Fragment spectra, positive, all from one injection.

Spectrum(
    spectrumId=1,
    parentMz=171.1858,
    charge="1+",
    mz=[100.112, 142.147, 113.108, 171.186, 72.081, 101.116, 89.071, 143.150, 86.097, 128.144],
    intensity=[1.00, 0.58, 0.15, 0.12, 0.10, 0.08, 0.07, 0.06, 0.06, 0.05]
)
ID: C10H23N2+; most likely C10H22N2 as [M+H]+. No structure assigned. Estimated probability 0.89. Eluted at 3.7 min.
Structure candidates for C10H22N2 [M+H]+, most likely first: N,N,N',N'-tetraethylethene-1,2-diamine, CCN(C=CN(CC)CC)CC: 17% | something else: 83%
Assigned peaks: 72.081 C4H10N+ (loss of C6H13N) | 86.097 C5H12N+ (loss of C5H11N) | 100.112 C6H14N+ (loss of C4H9N) | 113.108 C6H13N2+ (loss of C4H10) | 128.144 C8H18N+ (loss of C2H5N) | 171.186 precursor

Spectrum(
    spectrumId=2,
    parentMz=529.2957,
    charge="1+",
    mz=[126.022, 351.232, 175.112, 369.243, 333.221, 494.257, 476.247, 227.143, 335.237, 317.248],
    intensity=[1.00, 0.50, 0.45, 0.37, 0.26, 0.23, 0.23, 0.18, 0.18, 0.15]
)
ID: Ion formula probably C26H45N2O7S+. Estimated probability 0.53. Eluted at 3.7 min.
Assigned peaks: 126.022 C2H8NO3S+ | 175.112 C12H15O+ | 227.143 C16H19O+ | 317.248 C21H33O2+ | 476.247 C26H38NO5S+ (loss of 2 H2O + NH3) | 494.257 C26H40NO6S+ (loss of H2O + NH3)

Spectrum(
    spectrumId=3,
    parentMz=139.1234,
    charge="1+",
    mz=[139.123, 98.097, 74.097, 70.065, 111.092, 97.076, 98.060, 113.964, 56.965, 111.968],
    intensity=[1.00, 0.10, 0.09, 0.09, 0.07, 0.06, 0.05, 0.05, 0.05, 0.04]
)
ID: Ion formula probably C8H15N2+. This scan alone may not settle the call. Estimated probability 0.87. Eluted at 3.8 min.
Assigned peaks: 70.065 C4H8N+ (loss of C4H7N) | 74.097 C4H12N+ (loss of C4H3N) | 97.076 C5H9N2+ (loss of C3H6) | 98.097 C6H12N+ (loss of C2H3N) | 111.092 C6H11N2+ (loss of C2H4) | 139.123 precursor

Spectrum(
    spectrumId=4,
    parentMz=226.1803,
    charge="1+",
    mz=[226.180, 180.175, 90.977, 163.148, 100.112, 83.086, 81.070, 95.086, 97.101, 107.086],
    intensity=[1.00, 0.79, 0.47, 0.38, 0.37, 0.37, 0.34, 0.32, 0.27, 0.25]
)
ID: Ion formula probably C13H24NO2+. Estimated probability 0.88. Eluted at 3.8 min.
Assigned peaks: 81.070 C6H9+ | 83.086 C6H11+ | 95.086 C7H11+ | 97.101 C7H13+ | 100.112 C6H14N+ | 107.086 C8H11+ | 163.148 C12H19+ (loss of CH5NO2) | 180.175 C12H22N+ (loss of CH2O2) | 226.180 precursor

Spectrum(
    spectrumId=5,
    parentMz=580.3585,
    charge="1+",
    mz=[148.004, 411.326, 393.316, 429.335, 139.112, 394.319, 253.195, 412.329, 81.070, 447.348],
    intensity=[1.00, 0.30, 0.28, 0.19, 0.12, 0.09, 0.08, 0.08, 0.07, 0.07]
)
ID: Fragments with one fitting formula: 139.112 C9H15O+, 81.070 C6H9+. Formula: undetermined. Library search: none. Eluted at 3.9 min.

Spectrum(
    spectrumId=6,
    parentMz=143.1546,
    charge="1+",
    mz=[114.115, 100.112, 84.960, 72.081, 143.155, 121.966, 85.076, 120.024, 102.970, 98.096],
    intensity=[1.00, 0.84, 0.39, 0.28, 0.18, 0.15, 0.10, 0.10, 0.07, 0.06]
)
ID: C8H19N2+; most likely C8H18N2 as [M+H]+. No structure assigned. Estimated probability 0.74. Eluted at 3.9 min.
Assigned peaks: 72.081 C4H10N+ (loss of C4H9N) | 85.076 C4H9N2+ (loss of C4H10) | 98.096 C6H12N+ (loss of C2H7N) | 100.112 C6H14N+ (loss of C2H5N) | 143.155 precursor

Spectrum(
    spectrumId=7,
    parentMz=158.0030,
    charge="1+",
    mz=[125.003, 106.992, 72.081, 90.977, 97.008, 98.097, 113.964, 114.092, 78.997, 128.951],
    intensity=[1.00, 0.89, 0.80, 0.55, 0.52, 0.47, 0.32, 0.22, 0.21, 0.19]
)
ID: Formula: undetermined. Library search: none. Eluted at 3.9 min.

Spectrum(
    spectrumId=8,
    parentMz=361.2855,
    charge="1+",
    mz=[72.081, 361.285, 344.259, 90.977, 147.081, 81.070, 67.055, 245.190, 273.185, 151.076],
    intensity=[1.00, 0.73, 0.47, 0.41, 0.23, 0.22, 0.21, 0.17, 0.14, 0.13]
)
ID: C22H37N2O2+; most likely C22H36N2O2 as [M+H]+. No structure assigned. Estimated probability 0.73. Eluted at 3.9 min.
Assigned peaks: 67.055 C5H7+ | 72.081 C4H10N+ | 81.070 C6H9+ | 147.081 C10H11O+ | 151.076 C9H11O2+ | 245.190 C17H25O+ | 273.185 C18H25O2+ (loss of C4H12N2) | 344.259 C22H34NO2+ (loss of NH3) | 361.285 precursor

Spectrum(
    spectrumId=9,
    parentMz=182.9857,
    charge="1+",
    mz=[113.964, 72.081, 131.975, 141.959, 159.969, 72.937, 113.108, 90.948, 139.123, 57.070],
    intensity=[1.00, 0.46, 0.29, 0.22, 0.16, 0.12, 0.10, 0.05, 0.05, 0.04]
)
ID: Likely iron adduct ion: FeC5H7N2O2+. Estimated probability 0.82. Eluted at 4.0 min.

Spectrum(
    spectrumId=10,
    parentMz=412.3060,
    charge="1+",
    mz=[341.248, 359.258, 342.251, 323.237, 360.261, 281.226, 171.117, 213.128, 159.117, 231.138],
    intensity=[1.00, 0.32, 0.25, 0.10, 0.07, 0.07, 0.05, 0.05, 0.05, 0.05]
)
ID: Tentatively Norcholic acid, CC(CC(=O)O)C1CCC2C3C(O)CC4CC(O)CCC4(C)C3CC(O)C12C (C23H38O5, [M+NH4]+). Estimated probability 0.53. Eluted at 4.0 min.
Structure candidates for C23H38O5 [M+NH4]+, most likely first: Norcholic acid, CC(CC(=O)O)C1CCC2C3C(O)CC4CC(O)CCC4(C)C3CC(O)C12C: 53% | CC(CCC(=O)O)C1CCC2C1C(O)CC1C2C(O)CC2CC(O)CCC21C: 8% | CC(CCC(=O)O)C1CCC2C3C(O)CC4CC(O)CCC4C3CC(O)C12C: 5% | Noravicholic acid, CC(CC(=O)O)C1C(O)CC2C3C(O)CC4CC(O)CCC4(C)C3CCC21C: 4% | CC(CCC(=O)O)C1C(O)CC2C1CCC1C2C(O)CC2CC(O)CCC21C: 4% | something else: 26%
Assigned peaks: 159.117 C12H15+ | 171.117 C13H15+ | 213.128 C15H17O+ | 281.226 C21H29+ | 323.237 C23H31O+ (loss of H11NO4) | 341.248 C23H33O2+ (loss of H9NO3) | 359.258 C23H35O3+ (loss of 2 H2O + NH3)

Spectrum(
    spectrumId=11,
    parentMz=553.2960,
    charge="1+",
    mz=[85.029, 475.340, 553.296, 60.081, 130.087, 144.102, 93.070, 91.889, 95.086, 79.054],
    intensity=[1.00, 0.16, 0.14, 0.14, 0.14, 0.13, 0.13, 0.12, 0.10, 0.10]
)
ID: Fragments with one fitting formula: 144.102 C7H14NO2+, 130.087 C6H12NO2+, 95.086 C7H11+, 93.070 C7H9+, 85.029 C4H5O2+, 79.054 C6H7+, 60.081 C3H10N+. Possible markers: 85.029 (the acylcarnitine marker). Formula: undetermined. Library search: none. Eluted at 4.0 min.

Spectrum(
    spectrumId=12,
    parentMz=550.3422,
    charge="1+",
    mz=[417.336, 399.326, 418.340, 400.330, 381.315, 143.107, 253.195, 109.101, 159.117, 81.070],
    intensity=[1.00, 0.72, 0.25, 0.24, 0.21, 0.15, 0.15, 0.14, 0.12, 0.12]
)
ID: The ion is C27H52NO8S+. Eluted at 4.0 min.

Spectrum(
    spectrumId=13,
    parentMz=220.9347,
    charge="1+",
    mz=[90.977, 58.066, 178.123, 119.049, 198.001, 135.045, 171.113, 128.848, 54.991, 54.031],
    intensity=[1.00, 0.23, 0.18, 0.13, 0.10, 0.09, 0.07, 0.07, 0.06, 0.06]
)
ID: Reads as inorganic or metal-containing ion. This scan alone may not settle the call. Estimated probability 0.78. Eluted at 4.1 min.

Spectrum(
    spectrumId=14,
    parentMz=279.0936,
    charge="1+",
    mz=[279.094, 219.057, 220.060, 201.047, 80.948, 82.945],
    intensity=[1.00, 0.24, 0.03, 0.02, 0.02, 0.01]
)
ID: Ion formula probably C18H16OP+. Eluted at 4.2 min.

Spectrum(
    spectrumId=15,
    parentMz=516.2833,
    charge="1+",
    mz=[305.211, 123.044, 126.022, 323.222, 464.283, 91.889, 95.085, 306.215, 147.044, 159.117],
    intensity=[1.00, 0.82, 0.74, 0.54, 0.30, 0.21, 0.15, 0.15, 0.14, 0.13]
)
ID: Ion formula probably C25H42NO10+. This scan alone may not settle the call. Estimated probability 0.72. Eluted at 4.2 min.
Assigned peaks: 95.085 C7H11+ | 123.044 C7H7O2+ | 147.044 C9H7O2+ | 159.117 C12H15+ | 305.211 C19H29O3+ | 323.222 C19H31O4+

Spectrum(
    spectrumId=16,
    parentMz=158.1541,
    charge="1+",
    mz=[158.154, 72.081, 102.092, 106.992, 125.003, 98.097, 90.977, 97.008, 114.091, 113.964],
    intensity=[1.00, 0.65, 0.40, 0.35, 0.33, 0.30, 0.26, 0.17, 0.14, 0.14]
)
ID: Ion formula probably C9H20NO+. Eluted at 4.2 min.

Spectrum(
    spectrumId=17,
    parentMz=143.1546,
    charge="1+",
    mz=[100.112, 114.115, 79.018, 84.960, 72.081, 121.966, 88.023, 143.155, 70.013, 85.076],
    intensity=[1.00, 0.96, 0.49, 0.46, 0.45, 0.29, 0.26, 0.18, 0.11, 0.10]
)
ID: C8H19N2+; most likely C8H18N2 as [M+H]+. No structure assigned. Estimated probability 0.81. Eluted at 4.3 min.
Assigned peaks: 72.081 C4H10N+ (loss of C4H9N) | 85.076 C4H9N2+ (loss of C4H10) | 100.112 C6H14N+ (loss of C2H5N) | 143.155 precursor

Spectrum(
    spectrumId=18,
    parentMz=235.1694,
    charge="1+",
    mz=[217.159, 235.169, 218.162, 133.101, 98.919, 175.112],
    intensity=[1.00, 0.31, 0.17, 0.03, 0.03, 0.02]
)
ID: [M+H]+ of C15H22O2; a weak lead is Valerenic acid, CC(=CC1CCC(C)C2CCC(C)=C12)C(=O)O or something close to it. Estimated probability 0.57. Eluted at 4.3 min.
Structure candidates for C15H22O2 [M+H]+, most likely first: Valerenic acid, CC(=CC1CCC(C)C2CCC(C)=C12)C(=O)O: 43% | something else: 57%
Assigned peaks: 217.159 C15H21O+ (loss of H2O) | 235.169 precursor

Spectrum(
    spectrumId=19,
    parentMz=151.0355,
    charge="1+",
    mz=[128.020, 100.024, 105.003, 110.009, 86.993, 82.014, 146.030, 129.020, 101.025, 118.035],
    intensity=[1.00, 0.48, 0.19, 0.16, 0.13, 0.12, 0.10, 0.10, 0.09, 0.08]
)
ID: Likely magnesium adduct ion: MgC5H7N2O2+. Estimated probability 0.79. Eluted at 4.3 min.

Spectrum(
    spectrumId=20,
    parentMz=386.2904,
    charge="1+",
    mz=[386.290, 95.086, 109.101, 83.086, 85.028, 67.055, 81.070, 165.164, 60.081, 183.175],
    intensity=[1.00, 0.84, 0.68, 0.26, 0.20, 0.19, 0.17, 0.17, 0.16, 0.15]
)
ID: C21H40NO5+; most likely C21H39NO5 as [M+H]+. No structure assigned. Estimated probability 0.82. Eluted at 4.3 min.
Assigned peaks: 60.081 C3H10N+ | 67.055 C5H7+ | 81.070 C6H9+ | 83.086 C6H11+ | 85.028 C4H5O2+ | 95.086 C7H11+ | 109.101 C8H13+ | 165.164 C12H21+ | 183.175 C12H23O+ | 386.290 precursor

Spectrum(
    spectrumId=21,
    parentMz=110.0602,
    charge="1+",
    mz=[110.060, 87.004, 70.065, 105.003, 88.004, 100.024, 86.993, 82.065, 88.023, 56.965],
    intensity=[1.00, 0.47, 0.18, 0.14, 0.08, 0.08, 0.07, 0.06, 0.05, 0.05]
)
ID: Ion formula probably C6H8NO+. The call may need more than this one scan. Eluted at 4.3 min.

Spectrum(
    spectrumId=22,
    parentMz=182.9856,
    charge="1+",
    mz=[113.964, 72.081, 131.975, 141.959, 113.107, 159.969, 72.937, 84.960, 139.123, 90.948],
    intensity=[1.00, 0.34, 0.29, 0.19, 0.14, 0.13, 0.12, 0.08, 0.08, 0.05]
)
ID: Reads as inorganic or metal-containing ion. Estimated probability 0.80. Eluted at 4.3 min.

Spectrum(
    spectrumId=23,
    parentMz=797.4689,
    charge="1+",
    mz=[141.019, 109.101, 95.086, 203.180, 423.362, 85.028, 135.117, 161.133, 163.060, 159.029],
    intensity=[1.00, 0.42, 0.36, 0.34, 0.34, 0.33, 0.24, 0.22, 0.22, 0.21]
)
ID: [M+H]+ of C42H68O14; a weak lead is Soyasaponin III, CC1(C)CC(O)C2(C)CCC3(C)C(=CCC4C5(C)CCC(OC6OC(C(=O)O)C(O)C(O)C6OC6OC(CO)C(O)C(O)C6O)C(C)(CO)C5CCC43C)C2C1 or something close to it. Estimated probability 0.52. Eluted at 4.4 min.
Structure candidates for C42H68O14 [M+H]+, most likely first: Soyasaponin III, CC1(C)CC(O)C2(C)CCC3(C)C(=CCC4C5(C)CCC(OC6OC(C(=O)O)C(O)C(O)C6OC6OC(CO)C(O)C(O)C6O)C(C)(CO)C5CCC43C)C2C1: 29% | something else: 71%
Assigned peaks: 85.028 C4H5O2+ | 95.086 C7H11+ | 109.101 C8H13+ | 135.117 C10H15+ | 141.019 C6H5O4+ | 159.029 C6H7O5+ | 161.133 C12H17+ | 163.060 C6H11O5+ | 203.180 C15H23+ | 423.362 C30H47O+

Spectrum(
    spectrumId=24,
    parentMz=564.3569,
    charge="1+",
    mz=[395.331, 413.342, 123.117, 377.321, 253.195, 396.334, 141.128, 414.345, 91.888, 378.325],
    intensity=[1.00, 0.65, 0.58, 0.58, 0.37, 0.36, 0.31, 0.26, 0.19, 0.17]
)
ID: C28H54NO8S+; most likely C28H50O8S as [M+NH4]+. No structure assigned. Eluted at 4.4 min.

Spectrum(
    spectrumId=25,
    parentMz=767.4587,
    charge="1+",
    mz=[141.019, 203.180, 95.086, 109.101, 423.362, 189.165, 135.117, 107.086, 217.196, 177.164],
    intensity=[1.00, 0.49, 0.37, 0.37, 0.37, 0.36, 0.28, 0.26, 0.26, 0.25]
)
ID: Likely Soyasaponin IV, CC1(C)CC(O)C2(C)CCC3(C)C(=CCC4C5(C)CCC(OC6OC(C(=O)O)C(O)C(O)C6OC6OCC(O)C(O)C6O)C(C)(CO)C5CCC43C)C2C1 or a close isomer (C41H66O13, [M+H]+). Likely class: Prenol lipids. Estimated probability 0.89. Eluted at 4.4 min.
Structure candidates for C41H66O13 [M+H]+, most likely first: Soyasaponin IV, CC1(C)CC(O)C2(C)CCC3(C)C(=CCC4C5(C)CCC(OC6OC(C(=O)O)C(O)C(O)C6OC6OCC(O)C(O)C6O)C(C)(CO)C5CCC43C)C2C1: 18% | something else: 82%
Assigned peaks: 95.086 C7H11+ | 107.086 C8H11+ | 109.101 C8H13+ | 135.117 C10H15+ | 141.019 C6H5O4+ | 177.164 C13H21+ | 189.165 C14H21+ | 203.180 C15H23+ | 217.196 C16H25+ | 423.362 C30H47O+

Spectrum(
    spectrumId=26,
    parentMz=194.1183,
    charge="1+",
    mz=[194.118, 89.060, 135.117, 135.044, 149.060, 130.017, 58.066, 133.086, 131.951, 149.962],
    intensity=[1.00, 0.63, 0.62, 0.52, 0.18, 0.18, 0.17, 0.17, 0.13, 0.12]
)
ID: Ion formula probably C11H16NO2+. This scan alone may not settle the call. Estimated probability 0.77. Eluted at 4.4 min.
Structure candidates, most likely first: (3-carboxyphenyl)methyl-trimethylazanium, C[N+](C)(C)Cc1cccc(C(=O)O)c1 as [M]+: 24% | (4-carboxyphenyl)methyl-trimethylazanium, C[N+](C)(C)Cc1ccc(C(=O)O)cc1 as [M]+: 13% | 1,3-Benzodioxolylbutanamine, CCC(N)Cc1ccc2c(c1)OCO2 as [M+H]+: 5% | something else: 58%
Assigned peaks: 58.066 C3H8N+ | 135.044 C8H7O2+ (loss of C3H9N) | 135.117 C10H15+ (loss of CHNO2) | 149.060 C9H9O2+ (loss of C2H7N) | 194.118 precursor

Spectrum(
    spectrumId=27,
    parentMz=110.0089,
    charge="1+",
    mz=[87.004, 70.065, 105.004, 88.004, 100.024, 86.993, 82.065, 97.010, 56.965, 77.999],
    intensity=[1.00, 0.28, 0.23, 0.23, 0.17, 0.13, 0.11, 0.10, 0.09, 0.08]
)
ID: Likely magnesium adduct ion: MgC3H4NO2+. Estimated probability 0.78. Eluted at 4.4 min.

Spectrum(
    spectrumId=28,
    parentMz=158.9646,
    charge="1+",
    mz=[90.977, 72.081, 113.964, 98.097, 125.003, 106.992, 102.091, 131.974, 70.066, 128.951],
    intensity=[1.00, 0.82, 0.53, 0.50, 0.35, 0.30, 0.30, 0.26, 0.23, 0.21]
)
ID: Formula: undetermined. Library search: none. Eluted at 4.4 min.

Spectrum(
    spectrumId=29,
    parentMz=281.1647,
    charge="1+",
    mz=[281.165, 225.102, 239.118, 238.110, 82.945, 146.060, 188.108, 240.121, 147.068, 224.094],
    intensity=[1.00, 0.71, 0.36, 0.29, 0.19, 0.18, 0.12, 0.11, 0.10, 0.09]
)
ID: Ion formula probably C18H21N2O+. Estimated probability 0.73. Eluted at 4.4 min.
Assigned peaks: 146.060 C9H8NO+ | 147.068 C9H9NO+• | 188.108 C12H14NO+ (loss of C6H7N) | 224.094 C14H12N2O+• | 225.102 C14H13N2O+ (loss of C4H8) | 238.110 C15H14N2O+• | 239.118 C15H15N2O+ (loss of C3H6) | 281.165 precursor

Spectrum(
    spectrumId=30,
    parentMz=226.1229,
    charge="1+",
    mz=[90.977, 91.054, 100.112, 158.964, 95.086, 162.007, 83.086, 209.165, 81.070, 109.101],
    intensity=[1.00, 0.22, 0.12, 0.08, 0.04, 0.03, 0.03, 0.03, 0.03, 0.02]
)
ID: Ion formula probably C15H16NO+. Some main peaks are unassigned, so the spectrum may be mixed. Eluted at 4.4 min.

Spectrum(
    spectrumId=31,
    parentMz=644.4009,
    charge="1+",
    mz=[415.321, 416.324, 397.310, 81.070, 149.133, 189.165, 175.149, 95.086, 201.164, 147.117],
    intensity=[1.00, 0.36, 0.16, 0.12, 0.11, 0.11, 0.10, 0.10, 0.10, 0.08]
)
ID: C33H58NO11+; most likely C33H54O11 as [M+NH4]+. No structure assigned. Estimated probability 0.89. Eluted at 4.5 min.
Assigned peaks: 81.070 C6H9+ | 95.086 C7H11+ | 147.117 C11H15+ | 149.133 C11H17+ | 175.149 C13H19+ | 189.165 C14H21+ | 201.164 C15H21+ | 415.321 C27H43O3+

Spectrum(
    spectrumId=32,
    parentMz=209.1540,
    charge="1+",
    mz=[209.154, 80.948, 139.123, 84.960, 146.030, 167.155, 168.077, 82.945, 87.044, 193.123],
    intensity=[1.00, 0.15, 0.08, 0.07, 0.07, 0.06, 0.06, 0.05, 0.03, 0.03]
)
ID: The ion is C13H21O2+. This scan alone may not settle the call. Eluted at 4.5 min.

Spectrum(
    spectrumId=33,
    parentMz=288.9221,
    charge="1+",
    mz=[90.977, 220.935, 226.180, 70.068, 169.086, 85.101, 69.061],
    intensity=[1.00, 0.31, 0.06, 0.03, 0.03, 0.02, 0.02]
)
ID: Reads as inorganic or metal-containing ion. Estimated probability 0.80. Eluted at 4.5 min.

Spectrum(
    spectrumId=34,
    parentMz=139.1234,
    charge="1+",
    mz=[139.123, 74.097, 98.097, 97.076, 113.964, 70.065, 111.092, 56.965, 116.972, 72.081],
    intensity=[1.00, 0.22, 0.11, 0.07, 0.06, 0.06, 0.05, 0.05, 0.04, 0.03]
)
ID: Ion formula probably C8H15N2+. The call may need more than this one scan. Estimated probability 0.73. Eluted at 4.5 min.
Assigned peaks: 70.065 C4H8N+ (loss of C4H7N) | 72.081 C4H10N+ (loss of C4H5N) | 74.097 C4H12N+ (loss of C4H3N) | 97.076 C5H9N2+ (loss of C3H6) | 98.097 C6H12N+ (loss of C2H3N) | 111.092 C6H11N2+ (loss of C2H4) | 139.123 precursor

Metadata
Organism: Mus musculus
Acquired on: Q Exactive
Study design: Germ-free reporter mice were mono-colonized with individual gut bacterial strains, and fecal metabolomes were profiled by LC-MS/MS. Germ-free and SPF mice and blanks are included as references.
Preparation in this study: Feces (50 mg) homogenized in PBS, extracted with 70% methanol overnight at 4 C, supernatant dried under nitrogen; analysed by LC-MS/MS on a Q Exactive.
Sample: material: feces; treatment: mono-colonized with Lactobacillus gasseri
Project: Mono-Colonized GF Reporter Mice
